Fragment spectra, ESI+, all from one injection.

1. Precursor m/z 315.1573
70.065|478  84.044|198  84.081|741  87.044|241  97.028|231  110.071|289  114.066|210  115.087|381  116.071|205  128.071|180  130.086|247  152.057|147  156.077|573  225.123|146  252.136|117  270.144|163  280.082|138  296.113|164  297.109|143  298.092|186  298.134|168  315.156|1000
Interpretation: Small ions: 116.071 C5H10NO2+, 115.087 C5H11N2O+, 87.044 C4H7O2+, 84.081 C5H10N+, 84.044 C4H6NO+, 70.065 C4H8N+. Candidate ion formulas, none certain: C13H24N4O3P+ 0.13. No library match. It comes off at 0.4 min.

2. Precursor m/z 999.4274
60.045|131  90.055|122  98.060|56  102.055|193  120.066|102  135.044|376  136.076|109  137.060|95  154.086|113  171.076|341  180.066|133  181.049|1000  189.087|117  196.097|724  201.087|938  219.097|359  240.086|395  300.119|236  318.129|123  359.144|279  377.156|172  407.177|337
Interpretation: Small ions: 171.076 C7H11N2O3+, 120.066 C4H10NO3+, 102.055 C4H8NO2+, 90.055 C3H8NO2+, 60.045 C2H6NO+. Formula: undetermined. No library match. It comes off at 0.5 min.

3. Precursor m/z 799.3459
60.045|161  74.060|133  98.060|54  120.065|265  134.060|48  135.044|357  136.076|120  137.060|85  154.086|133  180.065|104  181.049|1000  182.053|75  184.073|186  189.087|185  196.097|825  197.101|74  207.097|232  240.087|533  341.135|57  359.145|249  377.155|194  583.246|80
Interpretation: Small ions: 120.065 C4H10NO3+, 74.060 C3H8NO+, 60.045 C2H6NO+. Formula: undetermined. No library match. It comes off at 0.4 min.

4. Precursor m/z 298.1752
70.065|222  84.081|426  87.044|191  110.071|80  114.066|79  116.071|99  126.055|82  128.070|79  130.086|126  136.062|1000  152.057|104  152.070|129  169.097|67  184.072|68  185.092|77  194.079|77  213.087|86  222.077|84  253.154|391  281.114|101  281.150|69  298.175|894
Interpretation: Best ion formula, uncertain: C14H24N3O4+. Estimated probability 0.50. It comes off at 0.4 min.
Peak assignments: 70.065 C4H8N+; 84.081 C5H10N+; 87.044 C4H7O2+; 110.071 C5H8N3+ (C9H16O4 lost); 114.066 C4H8N3O+ (C10H16O3 lost); 116.071 C5H10NO2+ (C9H14N2O2 lost); 126.055 C6H8NO2+ (C8H16N2O2 lost); 128.070 C6H10NO2+ (C8H14N2O2 lost); 130.086 C6H12NO2+ (C8H12N2O2 lost); 152.070 C8H10NO2+ (C6H14N2O2 lost); 169.097 C8H13N2O2+ (C6H11NO2 lost); 184.072 C7H10N3O3+ (C7H14O lost); 185.092 C8H13N2O3+ (C6H11NO lost); 213.087 C9H13N2O4+ (C5H11N lost); 253.154 C13H21N2O3+ (CH3NO lost); 281.150 C14H21N2O4+ (NH3 lost); 298.175 C14H24N3O4+ (precursor)

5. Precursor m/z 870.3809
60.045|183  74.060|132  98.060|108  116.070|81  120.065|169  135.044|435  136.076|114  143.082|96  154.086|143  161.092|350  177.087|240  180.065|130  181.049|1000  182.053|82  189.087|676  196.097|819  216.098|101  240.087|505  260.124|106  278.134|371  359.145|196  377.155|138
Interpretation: Small ions: 120.065 C4H10NO3+, 116.070 C5H10NO2+, 74.060 C3H8NO+, 60.045 C2H6NO+. Formula: undetermined. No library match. It comes off at 0.5 min.

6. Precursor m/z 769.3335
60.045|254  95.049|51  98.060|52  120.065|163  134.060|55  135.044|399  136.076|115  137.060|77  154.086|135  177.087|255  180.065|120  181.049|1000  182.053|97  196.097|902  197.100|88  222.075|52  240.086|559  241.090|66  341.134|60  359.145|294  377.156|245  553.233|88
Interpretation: Small ions: 120.065 C4H10NO3+, 60.045 C2H6NO+. Formula: undetermined. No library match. It comes off at 0.4 min.

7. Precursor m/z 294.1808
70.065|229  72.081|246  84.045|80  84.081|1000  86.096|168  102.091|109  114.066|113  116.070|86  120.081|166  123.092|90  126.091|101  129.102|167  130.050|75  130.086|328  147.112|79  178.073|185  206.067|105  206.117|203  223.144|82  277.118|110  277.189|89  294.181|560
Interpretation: Best ion formula, uncertain: C15H24N3O3+. Estimated probability 0.55. It comes off at 0.5 min.
Peak assignments: 70.065 C4H8N+; 72.081 C4H10N+; 84.045 C4H6NO+; 84.081 C5H10N+; 86.096 C5H12N+; 102.091 C5H12NO+ (C10H12N2O2 lost); 114.066 C4H8N3O+ (C11H16O2 lost); 116.070 C5H10NO2+ (C10H14N2O lost); 120.081 C8H10N+ (C7H14N2O3 lost); 123.092 C7H11N2+ (C8H13NO3 lost); 126.091 C7H12NO+ (C8H12N2O2 lost); 129.102 C6H13N2O+ (C9H11NO2 lost); 130.050 C5H8NO3+ (C10H16N2 lost); 130.086 C6H12NO2+ (C9H12N2O lost); 147.112 C6H15N2O2+ (C9H9NO lost); 178.073 C9H10N2O2+•; 206.117 C12H16NO2+ (C3H8N2O lost); 223.144 C12H19N2O2+ (C3H5NO lost); 294.181 C15H24N3O3+ (precursor)

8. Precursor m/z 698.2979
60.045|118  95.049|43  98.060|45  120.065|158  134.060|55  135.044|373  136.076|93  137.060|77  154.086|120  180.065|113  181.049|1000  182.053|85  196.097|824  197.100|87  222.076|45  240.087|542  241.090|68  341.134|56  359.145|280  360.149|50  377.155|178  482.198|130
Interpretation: Small ions: 120.065 C4H10NO3+, 60.045 C2H6NO+. Formula: undetermined. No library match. It comes off at 0.3 min.

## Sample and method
Organism: Mus musculus
Instrument: Q Exactive
Preparation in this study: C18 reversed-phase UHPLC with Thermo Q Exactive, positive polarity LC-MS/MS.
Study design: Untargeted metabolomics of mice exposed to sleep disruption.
Strain: C57BL/6N
Method: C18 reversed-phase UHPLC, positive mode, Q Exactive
Treatment: sleep disruption (group not specified)
Data set: ONR MouseStudy
